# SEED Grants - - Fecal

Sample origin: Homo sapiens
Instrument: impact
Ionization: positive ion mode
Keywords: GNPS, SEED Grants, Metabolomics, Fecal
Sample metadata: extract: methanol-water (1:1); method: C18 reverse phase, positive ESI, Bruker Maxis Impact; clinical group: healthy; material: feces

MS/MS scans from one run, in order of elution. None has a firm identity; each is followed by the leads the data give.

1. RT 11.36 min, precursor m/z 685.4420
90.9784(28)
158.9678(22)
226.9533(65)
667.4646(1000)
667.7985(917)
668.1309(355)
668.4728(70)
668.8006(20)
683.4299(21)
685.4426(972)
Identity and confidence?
The ion is C42H63NaO4P+. This ion alone may not settle the call. Some main peaks are unassigned, so the spectrum may be mixed.

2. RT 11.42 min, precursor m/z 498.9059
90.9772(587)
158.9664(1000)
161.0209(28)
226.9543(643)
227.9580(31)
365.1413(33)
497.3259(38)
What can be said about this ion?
Probably not a sample metabolite as such: salt cluster ion, C7H3O10F6Na6+. Estimated probability 0.96.

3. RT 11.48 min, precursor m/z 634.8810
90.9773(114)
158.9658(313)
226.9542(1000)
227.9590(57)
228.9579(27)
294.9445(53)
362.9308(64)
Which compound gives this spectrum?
Likely inorganic or metal-containing ion. Estimated probability 0.80.

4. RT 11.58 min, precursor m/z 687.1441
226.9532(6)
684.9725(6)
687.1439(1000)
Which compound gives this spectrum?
Likely inorganic or metal-containing ion. A better scan would help confirm this. Estimated probability 0.76.

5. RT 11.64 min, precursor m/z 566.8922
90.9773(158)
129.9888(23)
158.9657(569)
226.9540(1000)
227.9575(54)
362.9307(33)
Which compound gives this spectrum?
Likely inorganic or metal-containing ion. Estimated probability 0.80.

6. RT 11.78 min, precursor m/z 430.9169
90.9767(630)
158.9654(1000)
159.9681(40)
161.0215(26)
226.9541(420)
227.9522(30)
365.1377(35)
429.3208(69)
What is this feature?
Probably not a sample metabolite as such: salt cluster ion, C6H6O12Na7+. Estimated probability 0.84.

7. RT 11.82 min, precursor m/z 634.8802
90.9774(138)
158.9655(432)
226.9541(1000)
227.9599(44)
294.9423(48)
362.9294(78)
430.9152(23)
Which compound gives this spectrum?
Likely inorganic or metal-containing ion. Estimated probability 0.80.

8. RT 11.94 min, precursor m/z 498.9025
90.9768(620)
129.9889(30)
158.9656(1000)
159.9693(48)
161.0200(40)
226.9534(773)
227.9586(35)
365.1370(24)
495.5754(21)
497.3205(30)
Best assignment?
Probably not a sample metabolite as such: salt cluster ion, C7H3O10F6Na6+. Estimated probability 0.96.
